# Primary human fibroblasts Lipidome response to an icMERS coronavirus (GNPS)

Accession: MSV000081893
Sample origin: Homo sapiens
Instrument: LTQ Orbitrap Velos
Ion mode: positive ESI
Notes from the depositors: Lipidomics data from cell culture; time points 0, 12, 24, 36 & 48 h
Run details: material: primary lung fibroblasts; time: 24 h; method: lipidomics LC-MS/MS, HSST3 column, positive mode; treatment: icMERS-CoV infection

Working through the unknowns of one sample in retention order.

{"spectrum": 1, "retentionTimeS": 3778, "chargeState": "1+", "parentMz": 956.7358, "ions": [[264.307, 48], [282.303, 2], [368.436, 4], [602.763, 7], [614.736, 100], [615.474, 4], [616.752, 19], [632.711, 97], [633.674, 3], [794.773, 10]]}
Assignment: Ion formula C54H102NO12+; adduct and structure open. This scan alone may not settle the call.

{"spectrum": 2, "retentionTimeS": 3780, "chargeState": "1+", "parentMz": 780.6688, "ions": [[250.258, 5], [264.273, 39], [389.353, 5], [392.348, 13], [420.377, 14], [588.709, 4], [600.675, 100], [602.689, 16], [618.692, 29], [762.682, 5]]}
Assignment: Ion formula C47H90NO7+; adduct and structure open. This scan alone may not settle the call.

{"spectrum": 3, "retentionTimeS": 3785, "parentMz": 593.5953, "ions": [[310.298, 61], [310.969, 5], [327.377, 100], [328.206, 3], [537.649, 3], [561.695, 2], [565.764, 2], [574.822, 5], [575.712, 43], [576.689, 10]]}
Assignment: Ion formula C38H77N2O2+; adduct and structure open. This scan alone may not settle the call.

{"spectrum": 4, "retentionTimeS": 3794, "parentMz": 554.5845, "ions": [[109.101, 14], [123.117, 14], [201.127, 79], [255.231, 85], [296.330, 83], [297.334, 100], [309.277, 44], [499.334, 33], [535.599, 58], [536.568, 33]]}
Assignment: Low-mass fragments fit 123.117 C9H15+, 109.101 C8H13+.

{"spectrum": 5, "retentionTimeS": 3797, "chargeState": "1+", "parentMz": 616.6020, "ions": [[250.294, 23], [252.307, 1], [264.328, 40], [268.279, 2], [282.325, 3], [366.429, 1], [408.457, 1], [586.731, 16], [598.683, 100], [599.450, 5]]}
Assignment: Ion formula C41H78NO2+; adduct and structure open. This scan alone may not settle the call. Much of the strong signal is not assigned to this ion.

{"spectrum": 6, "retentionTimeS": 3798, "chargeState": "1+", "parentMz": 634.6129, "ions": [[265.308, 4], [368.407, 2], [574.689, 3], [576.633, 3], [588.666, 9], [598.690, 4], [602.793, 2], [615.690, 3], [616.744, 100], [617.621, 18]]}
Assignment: Ion formula C41H80NO3+; adduct and structure open. This scan alone may not settle the call.

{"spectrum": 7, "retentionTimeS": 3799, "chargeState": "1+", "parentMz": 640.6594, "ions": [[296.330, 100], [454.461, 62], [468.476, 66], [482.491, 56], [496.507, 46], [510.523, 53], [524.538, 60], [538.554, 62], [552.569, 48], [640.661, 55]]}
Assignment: Formula candidates: C41H86NO3+ (97% of fragment height). Top candidate: [M+H]+ of C41H85NO3. Under C41H86NO3+: main product ions: 552.569 C36H74NO2+, 538.554 C35H72NO2+, 524.538 C34H70NO2+, 510.523 C33H68NO2+, 496.507 C32H66NO2+, 482.491 C31H64NO2+, 468.476 C30H62NO2+, 454.461 C29H60NO2+, 296.330 C20H42N+.

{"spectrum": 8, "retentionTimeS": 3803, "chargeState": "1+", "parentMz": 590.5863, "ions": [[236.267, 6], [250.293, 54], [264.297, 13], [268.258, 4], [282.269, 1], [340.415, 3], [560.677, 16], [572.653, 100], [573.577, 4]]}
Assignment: Ion formula C39H76NO2+; adduct and structure open. This scan alone may not settle the call. Much of the strong signal is not assigned to this ion.
